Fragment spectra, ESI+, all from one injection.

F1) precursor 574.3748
574.3746:100 [C33H52NO7+ (precursor)]
191.1279:12 [C9H19O4+]
173.1175:17 [C9H17O3+]
143.1068:31 [C8H15O2+]
141.0911:13 [C8H13O2+]
133.0860:35
122.0965:20 [C8H12N+]
117.0911:12 [C6H13O2+]
115.0755:19 [C6H11O2+]
111.0805:9 [C7H11O+]
103.0391:10 [C4H7O3+]
89.0598:18
83.0857:9 [C6H11+]
75.0444:14 [C3H7O2+]
ID: Ion formula probably C33H52NO7+. tR 6.9 min.

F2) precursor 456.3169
421.1850:18
407.1712:15
403.1697:12
389.1594:15
375.1803:13
343.1541:13
283.1745:26 [C12H27O7+]
183.1381:100 [C11H19O2+]
177.1126:14 [C8H17O4+]
133.0860:36 [C6H13O3+]
131.0705:12 [C6H11O3+]
129.0910:19 [C7H13O2+]
99.0442:14 [C5H7O2+]
89.0598:59 [C4H9O2+]
ID: Ion formula probably C21H46NO9+. tR 7.0 min.

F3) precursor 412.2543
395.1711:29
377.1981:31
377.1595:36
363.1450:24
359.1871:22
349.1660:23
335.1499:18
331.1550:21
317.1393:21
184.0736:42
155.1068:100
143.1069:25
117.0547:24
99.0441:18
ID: Low-mass fragments fit 155.1068 C9H15O2+, 143.1069 C8H15O2+, 117.0547 C5H9O3+, 99.0441 C5H7O2+. No formula scored well. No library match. tR 7.0 min.

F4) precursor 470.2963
435.2044:39
417.1882:37
403.1773:22
389.2003:23
375.1857:21
357.1700:23
297.1524:26
183.1380:100 [C11H19O2+]
135.0803:23 [C9H11O+]
121.1012:23 [C9H13+]
107.0857:23 [C8H11+]
103.0391:46 [C4H7O3+]
99.0441:23 [C5H7O2+]
89.0598:29 [C4H9O2+]
ID: Ion C21H44NO10+, likely [M+NH4]+ of C21H40O10; structure open. A better scan would help confirm this. tR 7.1 min.

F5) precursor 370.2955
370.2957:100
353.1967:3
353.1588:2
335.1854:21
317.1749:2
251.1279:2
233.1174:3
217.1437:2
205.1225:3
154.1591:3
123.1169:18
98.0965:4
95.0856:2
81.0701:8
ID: Ion formula C21H40NO4+; adduct and structure open. tR 7.3 min.

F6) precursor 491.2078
491.2073:58 [C23H37Cl2N2O5+ (precursor)]
459.1815:21 [C22H33Cl2N2O4+ loss of CH4O]
391.1913:14 [C19H33Cl2N2O2+]
360.1496:5 [C18H28Cl2NO2+]
217.1550:39 [C10H21N2O3+]
186.1127:13 [C9H16NO3+]
185.1286:68 [C9H17N2O2+]
179.0622:8 [C11H12Cl+]
165.0467:14 [C10H10Cl+]
154.0864:17 [C8H12NO2+]
143.0857:27 [C11H11+]
129.0700:8 [C10H9+]
117.1387:24 [C6H17N2+]
86.0966:100 [C5H12N+]
ID: Ion formula probably C23H37Cl2N2O5+. tR 7.3 min.

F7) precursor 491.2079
459.1830:17
217.1551:28 [C10H21N2O3+]
203.1393:54 [C9H19N2O3+]
186.1131:10 [C9H16NO3+]
185.1288:47 [C9H17N2O2+]
172.0971:19 [C8H14NO3+]
171.1131:59 [C8H15N2O2+]
154.0863:14 [C8H12NO2+]
143.0858:27 [C11H11+]
129.0701:13 [C10H9+]
117.1388:18 [C6H17N2+]
105.0700:10 [C8H9+]
93.0699:11 [C7H9+]
86.0966:100 [C5H12N+]
ID: Ion formula probably C23H37Cl2N2O5+. tR 7.4 min.

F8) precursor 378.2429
378.2429:100 [C25H32NO2+ (precursor)]
361.2019:13
361.1638:8
343.1909:4
343.1541:7
315.1590:5
224.1435:5 [C16H18N+]
215.1668:5 [C15H21N+•]
214.1591:11 [C15H20N+]
212.1435:17 [C15H18N+]
198.1277:6 [C14H16N+]
172.1121:4 [C12H14N+]
158.0965:13 [C11H12N+]
105.0700:5 [C8H9+]
ID: Ion formula probably C25H32NO2+. A better scan would help confirm this. tR 7.4 min.

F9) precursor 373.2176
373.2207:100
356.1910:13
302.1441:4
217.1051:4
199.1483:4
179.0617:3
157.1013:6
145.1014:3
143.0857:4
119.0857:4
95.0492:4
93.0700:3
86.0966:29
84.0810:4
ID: Mass differences fit NH3 to 356.1910. Low-mass fragments fit 157.1013 C12H13+, 145.1014 C11H13+, 143.0857 C11H11+, 119.0857 C9H11+, 95.0492 C6H7O+, 93.0700 C7H9+, 86.0966 C5H12N+, 84.0810 C5H10N+. Often a marker: 86.0966 (leucine or isoleucine immonium); isomers are possible. No formula scored well. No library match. tR 7.6 min.

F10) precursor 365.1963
365.1934:39 [C20H29O6+ (precursor)]
347.1857:38 [C20H27O5+ loss of H2O]
330.1780:23
329.1751:23 [C20H25O4+ loss of 2 H2O]
320.1647:100
301.1807:18 [C19H25O3+ loss of CH2O2 + H2O]
287.1641:25 [C18H23O3+ loss of C2H6O3]
269.1538:17 [C18H21O2+ loss of C2H8O4]
161.0967:18 [C11H13O+]
133.1014:18 [C10H13+]
121.1013:17 [C9H13+]
109.0650:17 [C7H9O+]
107.0857:22 [C8H11+]
95.0492:18 [C6H7O+]
ID: Ion formula probably C20H29O6+. tR 7.6 min.

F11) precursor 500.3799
483.3539:7 [C24H51O9+ loss of NH3]
451.2020:3
311.2583:5
251.1864:3
233.1751:17 [C12H25O4+]
175.1331:43 [C9H19O3+]
117.0912:100 [C6H13O2+]
115.0755:14 [C6H11O2+]
109.0650:5 [C7H9O+]
107.0856:4
101.0963:4
99.0807:4 [C6H11O+]
97.0650:5 [C6H9O+]
81.0702:3
ID: Likely PPG (8), CC(O)COC(C)COC(C)COC(C)COC(C)COC(C)COC(C)COC(C)CO (C24H50O9, [M+NH4]+). Likely class: Organooxygen compounds. tR 7.6 min.
Candidates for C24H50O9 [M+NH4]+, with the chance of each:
PPG (8), CC(O)COC(C)COC(C)COC(C)COC(C)COC(C)COC(C)COC(C)CO (74%)
OCCCOCCCOCCCOCCCOCCCOCCCOCCCOCCCO (5%)
CC(O)COC(C)COC(C)COC(C)COCC(C)OCC(C)OCC(C)OCC(C)O (4%)
something else (17%)

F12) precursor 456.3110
456.3115:100 [C28H42NO4+ (precursor)]
424.2848:55 [C27H38NO3+ loss of CH4O]
392.2586:24 [C26H34NO2+ loss of C2H8O2]
224.1435:6 [C16H18N+]
215.1670:27 [C15H21N+•]
214.1591:15 [C15H20N+]
212.1435:16 [C15H18N+]
200.1434:11 [C14H18N+]
183.1380:10 [C11H19O2+]
158.0966:17 [C11H12N+]
141.0910:50 [C8H13O2+]
129.0911:11 [C7H13O2+]
117.0547:43 [C5H9O3+]
89.0598:7
ID: Ion formula probably C28H42NO4+. A better scan would help confirm this. tR 7.7 min.

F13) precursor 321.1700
321.1691:100 [C18H25O5+ (precursor)]
304.1629:76
303.1593:66 [C18H23O4+ loss of H2O]
285.1485:29 [C18H21O3+ loss of 2 H2O]
275.1642:29 [C17H23O3+ loss of CH2O2]
261.1487:46 [C16H21O3+ loss of C2H4O2]
257.1536:33 [C17H21O2+ loss of CH2O2 + H2O]
243.1382:45 [C16H19O2+ loss of C2H6O3]
175.1119:30 [C12H15O+]
167.0705:87 [C9H11O3+]
155.1067:34 [C9H15O2+]
125.0598:42 [C7H9O2+]
109.0650:29 [C7H9O+]
95.0856:35 [C7H11+]
ID: Ion C18H25O5+, likely [M+H]+ of C18H24O5; structure open. tR 7.8 min.

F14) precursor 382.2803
365.1970:38
347.1857:62
319.1907:13
301.1796:18
273.1851:11
197.1537:44 [C12H21O2+]
195.1229:29 [C8H19O5+]
177.1125:13 [C8H17O4+]
171.1381:14 [C10H19O2+]
169.1225:100 [C10H17O2+]
139.1118:13 [C9H15O+]
133.0861:16 [C6H13O3+]
117.0548:26 [C5H9O3+]
89.0599:39 [C4H9O2+]
ID: Ion C18H40NO7+, likely [M+NH4]+ of C18H36O7; structure open. tR 7.9 min.

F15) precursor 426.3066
169.1225:100 [C10H17O2+]
161.0812:4 [C7H13O4+]
125.0961:2
117.0547:30 [C5H9O3+]
101.0598:22 [C5H9O2+]
99.0441:7 [C5H7O2+]
ID: Ion C20H44NO8+, likely [M+NH4]+ of C20H40O8; structure open. Likely class: Fatty Acyls. A better scan would help confirm this. tR 7.9 min.

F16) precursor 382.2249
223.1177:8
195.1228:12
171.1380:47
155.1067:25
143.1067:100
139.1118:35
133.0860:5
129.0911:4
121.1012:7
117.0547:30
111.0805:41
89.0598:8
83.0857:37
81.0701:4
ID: Formula candidates: C17H36NO6S+ (score 0.51, explains 98%). Under C17H36NO6S+: main product ions: 223.1177 C9H19O6+, 195.1228 C8H19O5+, 171.1380 C10H19O2+, 155.1067 C9H15O2+, 143.1067 C8H15O2+, 139.1118 C9H15O+, 133.0860 C6H13O3+, 121.1012 C9H13+, 117.0547 C5H9O3+, 111.0805 C7H11O+, 89.0598 C4H9O2+, 83.0857 C6H11+, 81.0701 C6H9+. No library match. tR 8.2 min.

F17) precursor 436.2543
419.2077:16
401.2216:21
401.2042:20
387.1801:12
259.1544:49 [C13H23O5+]
201.1122:100 [C10H17O4+]
199.0965:20 [C10H15O4+]
187.0970:27 [C9H15O4+]
143.0704:26 [C7H11O3+]
135.0805:13 [C9H11O+]
129.0549:18 [C6H9O3+]
111.0443:35 [C6H7O2+]
107.0855:13 [C8H11+]
81.0702:12 [C6H9+]
ID: [M+NH4]+ of C20H34O9; probably (AA-BD)2 linear, O=C(O)CCCCC(=O)OCCCCOC(=O)CCCCC(=O)OCCCCO or a near isomer. tR 8.3 min.

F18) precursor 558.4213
233.1749:19 [C12H25O4+]
226.1997:9
225.1965:17
184.0735:11 [C9H12O4+•]
175.1331:44 [C9H19O3+]
169.1226:41 [C10H17O2+]
157.1226:12 [C9H17O2+]
133.0863:8 [C6H13O3+]
125.0961:12 [C8H13O+]
117.0911:100 [C6H13O2+]
115.0755:24 [C6H11O2+]
103.0390:25 [C4H7O3+]
89.0599:12 [C4H9O2+]
87.0442:8 [C4H7O2+]
ID: [M+NH4]+ of C27H56O10; best candidate, uncertain: PPG (9), CC(O)COC(C)COC(C)COC(C)COC(C)COC(C)COC(C)COC(C)COC(C)CO. A better scan would help confirm this. tR 8.4 min.
Candidates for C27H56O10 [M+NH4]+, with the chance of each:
PPG (9), CC(O)COC(C)COC(C)COC(C)COC(C)COC(C)COC(C)COC(C)COC(C)CO (59%)
something else (41%)

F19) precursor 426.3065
239.1490:12 [C10H23O6+]
183.1381:25 [C11H19O2+]
171.1380:100 [C10H19O2+]
155.1067:7 [C9H15O2+]
139.1118:94 [C9H15O+]
133.0860:22 [C6H13O3+]
121.1012:19 [C9H13+]
117.0547:5 [C5H9O3+]
111.1168:8 [C8H15+]
97.1012:7 [C7H13+]
97.0649:6 [C6H9O+]
93.0699:6 [C7H9+]
89.0598:20 [C4H9O2+]
81.0701:11 [C6H9+]
ID: Ion C20H44NO8+, likely [M+NH4]+ of C20H40O8; structure open. tR 8.5 min.

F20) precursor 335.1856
335.1839:68 [C19H27O5+ (precursor)]
317.2100:25
303.1593:30 [C18H23O4+ loss of CH4O]
233.1175:100 [C14H17O3+]
219.1017:21 [C13H15O3+]
205.1226:24 [C13H17O2+]
171.1011:21 [C9H15O3+]
149.0599:20 [C9H9O2+]
139.0755:49 [C8H11O2+]
131.1180:30
114.0916:31
111.0806:25 [C7H11O+]
97.0286:60 [C5H5O2+]
93.0700:20 [C7H9+]
ID: Ion C19H27O5+, likely [M+H]+ of C19H26O5; structure open. tR 8.6 min.

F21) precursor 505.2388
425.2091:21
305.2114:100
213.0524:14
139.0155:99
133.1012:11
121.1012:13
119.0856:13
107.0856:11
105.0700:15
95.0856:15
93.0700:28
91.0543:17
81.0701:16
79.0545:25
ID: Low-mass fragments fit 133.1012 C10H13+, 121.1012 C9H13+, 119.0856 C9H11+, 107.0856 C8H11+, 105.0700 C8H9+, 95.0856 C7H11+, 93.0700 C7H9+, 91.0543 C7H7+, 81.0701 C6H9+, 79.0545 C6H7+. Often a marker: 91.0543 (benzyl or tropylium); isomers are possible. No formula scored well. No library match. tR 8.6 min.

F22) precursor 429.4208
429.4206:55 [C29H53N2+ (precursor)]
276.2688:100 [C19H34N+]
208.2061:36 [C14H26N+]
154.1591:7 [C10H20N+]
149.1326:17 [C11H17+]
140.1434:15 [C9H18N+]
138.1278:16 [C9H16N+]
135.1169:13 [C10H15+]
123.1168:10 [C9H15+]
121.1012:10 [C9H13+]
109.1012:19 [C8H13+]
107.0856:9 [C8H11+]
95.0856:21 [C7H11+]
81.0701:32 [C6H9+]
ID: Tentatively CC(C)=CCNCCCCN(CC=C(C)C)CC1C(C)=CCC2C(C)(C)CCCC12C or a related isomer (C29H52N2, [M+H]+). tR 8.6 min.
Candidates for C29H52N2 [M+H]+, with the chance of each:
CC(C)=CCNCCCCN(CC=C(C)C)CC1C(C)=CCC2C(C)(C)CCCC12C (19%)
CC(C)=CCCC(C)=CCCC(C)=CCNCCCCNCC=C(C)CCC=C(C)C (in silico) (10%)
something else (71%)

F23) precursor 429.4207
429.4208:56 [C29H53N2+ (precursor)]
276.2690:100 [C19H34N+]
208.2062:36 [C14H26N+]
149.1327:15 [C11H17+]
140.1435:16 [C9H18N+]
138.1279:15 [C9H16N+]
137.1326:7 [C10H17+]
135.1169:12 [C10H15+]
123.1169:10 [C9H15+]
121.1013:9 [C9H13+]
109.1013:18 [C8H13+]
107.0856:9 [C8H11+]
95.0856:20 [C7H11+]
81.0701:29 [C6H9+]
ID: Tentatively CC(C)=CCNCCCCN(CC=C(C)C)CC1C(C)=CCC2C(C)(C)CCCC12C or a related isomer (C29H52N2, [M+H]+). tR 8.7 min.
Candidates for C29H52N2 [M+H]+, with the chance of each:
CC(C)=CCNCCCCN(CC=C(C)C)CC1C(C)=CCC2C(C)(C)CCCC12C (19%)
CC(C)=CCCC(C)=CCCC(C)=CCNCCCCNCC=C(C)CCC=C(C)C (in silico) (10%)
something else (71%)

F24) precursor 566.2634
231.1747:76 [C16H23O+]
213.1640:100 [C16H21+]
171.1171:40 [C13H15+]
147.1170:61 [C11H15+]
145.1013:34 [C11H13+]
135.1171:32 [C10H15+]
133.1013:87 [C10H13+]
131.0857:42 [C10H11+]
121.1013:54 [C9H13+]
119.0857:39 [C9H11+]
105.0701:31 [C8H9+]
93.0700:30 [C7H9+]
91.0543:41 [C7H7+]
81.0701:32 [C6H9+]
ID: Tentatively the lipid SQMG 16:4 (C25H40O11S, [M+NH4]+). tR 8.7 min.

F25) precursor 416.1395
416.1377:12 [C20H28Cl2NO4+ (precursor)]
305.1307:11 [C18H22ClO2+]
223.0524:14 [C12H12ClO2+]
195.0573:27 [C11H12ClO+]
166.0865:8 [C9H12NO2+]
161.0962:12 [C11H13O+]
159.0806:14 [C11H11O+]
143.0858:6 [C11H11+]
133.1013:10 [C10H13+]
131.0857:7 [C10H11+]
126.0915:30 [C7H12NO+]
109.0650:100 [C7H9O+]
81.0702:30 [C6H9+]
79.0545:9 [C6H7+]
ID: Ion formula probably C20H28Cl2NO4+. tR 8.7 min.

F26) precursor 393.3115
393.3108:28 [C23H41N2O3+ (precursor)]
189.1236:100 [C8H17N2O3+]
172.0970:68 [C8H14NO3+]
157.0974:19 [C7H13N2O2+]
149.1327:11 [C11H17+]
135.1169:10 [C10H15+]
130.0500:5 [C5H8NO3+]
123.1169:8 [C9H15+]
121.1014:11 [C9H13+]
109.1013:17 [C8H13+]
107.0857:10 [C8H11+]
95.0857:19 [C7H11+]
93.0700:8 [C7H9+]
81.0701:23 [C6H9+]
ID: Ion formula C23H41N2O3+; adduct and structure open. A better scan would help confirm this. tR 8.8 min.

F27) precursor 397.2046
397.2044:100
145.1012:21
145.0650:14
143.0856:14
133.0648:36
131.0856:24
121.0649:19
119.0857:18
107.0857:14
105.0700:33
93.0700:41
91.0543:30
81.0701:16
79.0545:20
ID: Formula candidates: C21H33O5S+ (score 0.90, explains 96%). Under C21H33O5S+: assigned ions: 145.1012 C11H13+, 145.0650 C10H9O+, 143.0856 C11H11+, 133.0648 C9H9O+, 131.0856 C10H11+, 121.0649 C8H9O+, 119.0857 C9H11+, 107.0857 C8H11+, 105.0700 C8H9+, 93.0700 C7H9+, 91.0543 C7H7+, 81.0701 C6H9+, 79.0545 C6H7+. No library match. tR 8.9 min.

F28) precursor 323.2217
323.2215:55 [C19H31O4+ (precursor)]
305.1754:45
231.1745:70 [C16H23O+ loss of C3H8O3]
213.1638:70 [C16H21+]
171.1170:49 [C13H15+]
147.1169:65 [C11H15+]
133.1012:100 [C10H13+]
121.1012:69 [C9H13+]
119.0855:52 [C9H11+]
107.0856:54 [C8H11+]
105.0699:48 [C8H9+]
95.0856:50 [C7H11+]
93.0699:47 [C7H9+]
81.0701:58 [C6H9+]
ID: Tentatively the lipid MG 16:4 (C19H30O4, [M+H]+). tR 9.0 min.

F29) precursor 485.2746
231.1746:40 [C16H23O+]
213.1640:76 [C16H21+]
171.1170:47 [C13H15+]
147.1169:75 [C11H15+]
145.1013:44 [C11H13+]
135.1169:33 [C10H15+]
133.1013:100 [C10H13+]
131.0856:55 [C10H11+]
121.1013:52 [C9H13+]
119.0856:46 [C9H11+]
105.0700:52 [C8H9+]
93.0700:35 [C7H9+]
91.0543:62 [C7H7+]
81.0701:34 [C6H9+]
ID: Tentatively the lipid MGMG 16:4 (C25H40O9, [M+H]+). tR 9.1 min.

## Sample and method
Source given for the study: Ocean Environmental Samples
MS platform: Q Exactive
Method: Q Exactive
Project: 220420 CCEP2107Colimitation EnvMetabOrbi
Keywords: Ocean
